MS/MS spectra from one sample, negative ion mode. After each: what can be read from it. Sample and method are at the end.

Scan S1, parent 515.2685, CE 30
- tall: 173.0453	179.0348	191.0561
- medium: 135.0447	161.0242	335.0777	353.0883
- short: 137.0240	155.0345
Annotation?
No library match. Formula candidates: C29H39O8- (score 0.22, explains 79%). The spectrum may be mixed. Observed at 227 s.

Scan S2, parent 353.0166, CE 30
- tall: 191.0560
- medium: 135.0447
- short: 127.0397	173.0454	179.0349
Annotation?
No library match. Formula candidates: C15H13O6S2- (score 0.90, explains 95%). Top candidate: [M-H]- of C15H14O6S2. The spectrum may be mixed. Observed at 182 s.

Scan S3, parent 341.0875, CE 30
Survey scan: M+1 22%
- tall: 135.0450 [C8H7O2-]
- medium: 179.0352 [C9H7O4- (C6H10O5 lost)]
Annotation?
[M-H]- of C15H18O9; a weak lead is Caffeic acid 3-glucoside, O=C(O)C=Cc1ccc(O)c(OC2OC(CO)C(O)C(O)C2O)c1 or something close to it. Observed at 179 s.
Possible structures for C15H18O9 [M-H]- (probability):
Caffeic acid 3-glucoside, O=C(O)C=Cc1ccc(O)c(OC2OC(CO)C(O)C(O)C2O)c1 37%
none of these 63%

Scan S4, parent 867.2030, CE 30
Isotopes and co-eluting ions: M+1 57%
- tall: 675.1364 [C34H27O15- (C7H12O6 lost)]	867.2010 [C41H39O21- (precursor)]
- medium: 173.0462 [C7H9O5-]	229.0127	321.0414	339.0509 [C18H11O7-]	353.0883 [C16H17O9-]	403.0689	513.1063	705.1725
- short: 103.9230
Which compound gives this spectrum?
Tentative composition C41H39O21-. Observed at 215 s.

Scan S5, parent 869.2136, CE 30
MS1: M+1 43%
- tall: 695.1622 [C34H31O16- (C7H10O5 lost)]	869.2177 [C41H41O21- (precursor)]
- medium: 173.0450 [C7H9O5-]	353.0888 [C16H17O9-]	359.0768 [C18H15O8-]	515.1229 [C18H27O17-]	533.1301 [C25H25O13-]	625.1377	707.1861
Best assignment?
C41H41O21-; most likely C41H42O21 as [M-H]-. No structure assigned. Observed at 211 s.

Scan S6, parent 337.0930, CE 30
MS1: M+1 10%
- tall: 191.0557 [C7H11O6- (C9H6O2 lost)]
- medium: 119.0495 [C8H7O-]	163.0398 [C9H7O3- (C7H10O5 lost)]	173.0455 [C7H9O5- (C9H8O3 lost)]
Which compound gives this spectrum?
[M-H]- of C16H18O8; best candidate, uncertain: O=C(C=Cc1ccc(O)cc1)OC1CC(O)(C(=O)O)CC(O)C1O. Class: Organooxygen compounds. Observed at 214 s.
Possible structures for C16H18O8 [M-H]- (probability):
O=C(C=Cc1ccc(O)cc1)OC1CC(O)(C(=O)O)CC(O)C1O 58%
O=C(C=Cc1ccc(O)cc1)OC1(C(=O)O)CC(O)C(O)C(O)C1 8%
4-P-Coumaroylquinic acid, O=C(C=Cc1ccc(O)cc1)OC1C(O)CC(O)(C(=O)O)CC1O 3%
none of these 31%

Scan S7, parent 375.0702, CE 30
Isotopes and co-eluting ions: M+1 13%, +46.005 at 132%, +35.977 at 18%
- tall: 135.0446 [C8H7O2- (*C=Cc1ccc(O)c(O)c1)]	157.0264 [C8H6NaO2-]	179.0377	201.0169 [C9H6NaO4- (C7H10O5 lost)]
Annotation?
Likely Chlorogenic Acid, O=C(C=Cc1ccc(O)c(O)c1)OC1CC(O)(C(=O)O)CC(O)C1O (C16H18O9, [M+Na-2H]-). Class: Cinnamic acids and derivatives. This ion alone may not settle the call. Observed at 192 s.

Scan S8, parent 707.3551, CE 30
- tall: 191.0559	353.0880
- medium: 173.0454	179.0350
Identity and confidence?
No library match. Formula candidates: C39H51N2O10- (score 0.17, explains 95%). The spectrum may be mixed. Observed at 177 s.

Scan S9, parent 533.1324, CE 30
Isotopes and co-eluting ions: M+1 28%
- tall: 191.0564 [C7H11O6-]
- medium: 209.0437	265.0739	413.1057
Which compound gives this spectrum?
Ion formula C25H25O13-; adduct and structure open. A better scan would help confirm this. Observed at 205 s.

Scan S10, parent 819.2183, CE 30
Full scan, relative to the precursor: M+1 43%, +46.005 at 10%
- tall: 477.1057 [C22H21O12-]
- medium: 165.0190 [C8H5O4-]	263.0782 [C10H15O8-]	315.0502 [C16H11O7-]	327.0732 [C14H15O9-]
- short: 179.0557 [C6H11O6-]
What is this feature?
Tentative composition C34H43O23-. Observed at 216 s.

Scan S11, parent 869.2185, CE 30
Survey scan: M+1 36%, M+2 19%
- tall: 869.2145 [C41H41O21- (precursor)]
- medium: 353.0891 [C16H17O9-]	515.1235 [C18H27O17-]	533.1304 [C25H25O13-]	695.1641	707.1877
- short: 173.0469	191.0579	335.0774 [C16H15O8-]	359.0784 [C18H15O8-]	444.3988	689.1769
Annotation?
C41H41O21-; most likely C41H42O21 as [M-H]-. No structure assigned. Observed at 213 s.

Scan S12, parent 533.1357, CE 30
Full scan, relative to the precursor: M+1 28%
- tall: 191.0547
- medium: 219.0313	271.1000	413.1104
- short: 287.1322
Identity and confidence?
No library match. Formula candidates: C23H25N4O9S- (score 0.08, explains 100%). Observed at 205 s.

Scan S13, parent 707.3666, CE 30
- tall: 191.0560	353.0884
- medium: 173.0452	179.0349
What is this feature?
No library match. Formula candidates: C37H55O13- (score 0.76, explains 90%). Top candidate: [M-H]- of C37H56O13. Assuming C37H55O13-: main product ions: 353.0884 C16H17O9-, 191.0560 C7H11O6-, 179.0349 C9H7O4-, 173.0452 C7H9O5-. The spectrum may be mixed. Observed at 184 s.

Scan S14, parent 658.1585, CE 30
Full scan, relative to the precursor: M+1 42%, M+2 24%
- tall: 191.0561 [C7H11O6-]	192.9963 [C9H5O3S-]	385.0612
- medium: 167.0166 [C8H7O2S-]	211.0012	272.0891 [C10H14N3O6-]
- short: 288.0630 [C13H10N3O5-]
Which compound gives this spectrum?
Tentative composition C26H32N3O15S-. Observed at 196 s.

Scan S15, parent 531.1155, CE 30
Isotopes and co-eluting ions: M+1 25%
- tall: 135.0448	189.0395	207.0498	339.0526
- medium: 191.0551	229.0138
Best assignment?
Ion formula C25H23O13-; adduct and structure open. Observed at 212 s.

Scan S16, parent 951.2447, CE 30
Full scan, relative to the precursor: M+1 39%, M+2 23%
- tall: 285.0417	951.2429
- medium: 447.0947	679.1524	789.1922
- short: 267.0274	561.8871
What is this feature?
Tentative composition C42H47O25-. A better scan would help confirm this. Observed at 209 s.

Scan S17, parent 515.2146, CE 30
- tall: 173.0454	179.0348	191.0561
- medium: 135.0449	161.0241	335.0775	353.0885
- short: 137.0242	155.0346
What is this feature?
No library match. Formula candidates: C24H35O12- (score 0.93, explains 92%). Top candidate: [M-H]- of C24H36O12. Assuming C24H35O12-: main product ions: 353.0885 C16H17O9-, 191.0561 C7H11O6-, 179.0348 C9H7O4-, 173.0454 C7H9O5-, 161.0241 C9H5O3-, 155.0346 C7H7O4-, 135.0449 C8H7O2-. The spectrum may be mixed. Observed at 227 s.

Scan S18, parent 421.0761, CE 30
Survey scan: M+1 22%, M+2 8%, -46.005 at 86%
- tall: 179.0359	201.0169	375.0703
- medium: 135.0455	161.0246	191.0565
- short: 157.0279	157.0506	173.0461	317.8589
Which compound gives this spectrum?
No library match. Formula candidates: C13H18N4O10P- (score 0.10, explains 96%). Losses from the precursor: CH2O2 to 375.0703. Observed at 192 s.

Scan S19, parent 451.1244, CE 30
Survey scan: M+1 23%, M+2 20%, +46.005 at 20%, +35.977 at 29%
- tall: 137.0254	191.0577	205.0502 [C11H9O4-]	245.0817 [C14H13O4-]	289.0709 [C15H13O6- (C6H10O5 lost)]
- medium: 203.0703 [C12H11O3-]
Which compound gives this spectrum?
[M-H]- of C21H24O11; a weak lead is Catechin-5-O-glucoside, OCC1OC(Oc2cc(O)cc3c2CC(O)C(c2ccc(O)c(O)c2)O3)C(O)C(O)C1O or something close to it. Class: Flavonoids. Observed at 207 s.
Possible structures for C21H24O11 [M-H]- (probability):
Catechin 7-O-glucopyranoside, OCC1OC(Oc2cc(O)c3c(c2)OC(c2ccc(O)c(O)c2)C(O)C3)C(O)C(O)C1O 22%
Catechin-5-O-glucoside, OCC1OC(Oc2cc(O)cc3c2CC(O)C(c2ccc(O)c(O)c2)O3)C(O)C(O)C1O 10%
Catechin 3-O-glucose, OCC1OC(OC2Cc3c(O)cc(O)cc3OC2c2ccc(O)c(O)c2)C(O)C(O)C1O 3%
Catechin 3'-glucoside, OCC1OC(Oc2cc(C3Oc4cc(O)cc(O)c4CC3O)ccc2O)C(O)C(O)C1O 3%
none of these 62%

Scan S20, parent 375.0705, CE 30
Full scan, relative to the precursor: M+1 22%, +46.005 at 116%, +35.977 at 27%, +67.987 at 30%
- tall: 135.0465	179.0342 [C9H7O4- caffeate]	201.0164 [C9H6NaO4- (C7H10O5 lost)]
- medium: 134.0379 [C8H6O2-•]
Annotation?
Likely Chlorogenic Acid, O=C(C=Cc1ccc(O)c(O)c1)OC1CC(O)(C(=O)O)CC(O)C1O (C16H18O9, [M+Na-2H]-). Class: Cinnamic acids and derivatives. This ion alone may not settle the call. Observed at 203 s.

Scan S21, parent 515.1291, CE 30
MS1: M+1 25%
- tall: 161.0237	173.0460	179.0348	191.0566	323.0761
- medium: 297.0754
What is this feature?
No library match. Formula candidates: C17H28N2O14P- (score 0.29, explains 100%); C28H23N2O6S- (score 0.09, explains 100%). Observed at 217 s.

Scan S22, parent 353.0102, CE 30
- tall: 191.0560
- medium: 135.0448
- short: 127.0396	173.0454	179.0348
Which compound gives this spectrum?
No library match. Formula candidates: C13H11N2O6P2- (score 0.17, explains 95%). The spectrum may be mixed. Observed at 180 s.

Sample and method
Organism or sample type: Ipomoea batatas
Instrument: Shimadzu LCMS-9030
Sample metadata: extract: 80% methanol; material: leaves; method: reversed-phase C18, negative mode, Shimadzu LCMS-9030 qTOF; strain: Bellevue; number: 4; chromatography: Reversed phase; Shim pack Velox C18 (100 x 2.1 mm, 2.7 um)
Dataset: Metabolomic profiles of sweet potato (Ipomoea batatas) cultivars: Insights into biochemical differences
